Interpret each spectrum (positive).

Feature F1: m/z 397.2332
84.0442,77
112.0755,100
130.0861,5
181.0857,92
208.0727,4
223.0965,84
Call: Best ion formula, uncertain: C20H33N2O6+. RT 397 s.
Fragment ions: 223.0965 C12H15O4+ loss of C8H18N2O2; 181.0857 C10H13O3+; 130.0861 C6H12NO2+; 112.0755 C6H10NO+; 84.0442 C4H6NO+

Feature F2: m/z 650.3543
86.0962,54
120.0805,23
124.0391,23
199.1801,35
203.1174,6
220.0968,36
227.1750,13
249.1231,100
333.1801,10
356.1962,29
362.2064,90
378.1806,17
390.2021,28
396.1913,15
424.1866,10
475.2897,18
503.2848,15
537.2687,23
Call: Ion C35H48N5O7+, likely [M+H]+ of C35H47N5O7; structure open. RT 393 s.
Fragment ions: 537.2687 C29H37N4O6+ loss of C6H11NO; 503.2848 C26H39N4O6+ loss of C9H9NO; 475.2897 C25H39N4O5+ loss of C10H9NO2; 424.1866 C23H26N3O5+; 396.1913 C22H26N3O4+; 390.2021 C20H28N3O5+; 378.1806 C22H24N3O3+; 362.2064 C19H28N3O4+; 356.1962 C20H26N3O3+; 333.1801 C18H25N2O4+; 249.1231 C13H17N2O3+; 227.1750 C12H23N2O2+; 220.0968 C12H14NO3+; 203.1174 C12H15N2O+; 199.1801 C11H23N2O+; 124.0391 C6H6NO2+; 120.0805 C8H10N+; 86.0962 C5H12N+

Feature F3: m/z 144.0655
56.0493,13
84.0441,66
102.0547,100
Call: Ion C6H10NO3+, likely [M+H]+ of C6H9NO3; structure open. RT 402 s.
Fragment ions: 102.0547 C4H8NO2+ loss of C2H2O; 84.0441 C4H6NO+ loss of C2H4O2; 56.0493 C3H6N+ loss of C3H4O3

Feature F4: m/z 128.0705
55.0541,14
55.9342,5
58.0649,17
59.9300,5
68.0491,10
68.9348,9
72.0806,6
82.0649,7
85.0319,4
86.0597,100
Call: Ion C6H10NO2+, likely [M+H]+ of C6H9NO2; structure open. RT 399 s.
Fragment ions: 86.0597 C4H8NO+ loss of C2H2O; 82.0649 C5H8N+ loss of CH2O2; 72.0806 C4H10N+ loss of C2O2; 68.0491 C4H6N+ loss of C2H4O2; 58.0649 C3H8N+ loss of C3H2O2; 55.0541 C4H7+ loss of C2H3NO2

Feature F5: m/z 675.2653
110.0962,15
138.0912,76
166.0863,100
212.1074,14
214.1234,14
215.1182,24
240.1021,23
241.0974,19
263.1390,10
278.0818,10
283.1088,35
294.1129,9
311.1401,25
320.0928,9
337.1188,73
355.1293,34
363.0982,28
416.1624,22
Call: Best ion formula, uncertain: C35H39N4O10+. Likely class: Tetrapyrroles and derivatives. RT 401 s.
Fragment ions: 363.0982 C20H15N2O5+; 355.1293 C19H19N2O5+; 337.1188 C19H17N2O4+; 311.1401 C21H17N3+•; 294.1129 C18H16NO3+; 283.1088 C19H13N3+•; 263.1390 C14H19N2O3+; 241.0974 C14H13N2O2+; 240.1021 C15H14NO2+; 215.1182 C13H15N2O+; 212.1074 C14H14NO+; 166.0863 C9H12NO2+; 138.0912 C8H12NO+; 110.0962 C7H12N+

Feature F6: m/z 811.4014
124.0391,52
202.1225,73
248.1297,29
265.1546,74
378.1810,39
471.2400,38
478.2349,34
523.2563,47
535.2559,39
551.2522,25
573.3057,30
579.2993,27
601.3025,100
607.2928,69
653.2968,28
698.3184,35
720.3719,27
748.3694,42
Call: By mass alone: 124.0391 C6H6NO2+. RT 386 s.

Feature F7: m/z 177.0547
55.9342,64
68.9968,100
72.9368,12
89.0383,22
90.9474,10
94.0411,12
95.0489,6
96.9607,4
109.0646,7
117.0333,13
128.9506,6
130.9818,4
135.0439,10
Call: Ion C10H9O3+, likely [M+H]+ of C10H8O3; structure open. RT 392 s.
Fragment ions: 135.0439 C8H7O2+ loss of C2H2O; 117.0333 C8H5O+ loss of C2H4O2; 95.0489 C6H7O+ loss of C4H2O2; 94.0411 C6H6O+•; 89.0383 C7H5+ loss of C3H4O3; 68.9968 C3HO2+ loss of C7H8O

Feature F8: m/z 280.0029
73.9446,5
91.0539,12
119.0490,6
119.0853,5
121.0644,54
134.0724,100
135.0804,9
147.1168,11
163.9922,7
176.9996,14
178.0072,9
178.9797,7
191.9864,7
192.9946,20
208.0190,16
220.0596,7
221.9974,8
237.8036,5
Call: Unknown. RT 399 s.

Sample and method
Organism: Piper
MS platform: Orbitrap ID-X
Preparation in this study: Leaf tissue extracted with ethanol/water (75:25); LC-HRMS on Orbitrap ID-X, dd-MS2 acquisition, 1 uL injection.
Extract: ethanol/water 75:25
Method: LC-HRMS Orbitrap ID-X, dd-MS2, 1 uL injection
Material: leaf
Title: Piper Plants LC-HRMS Screening
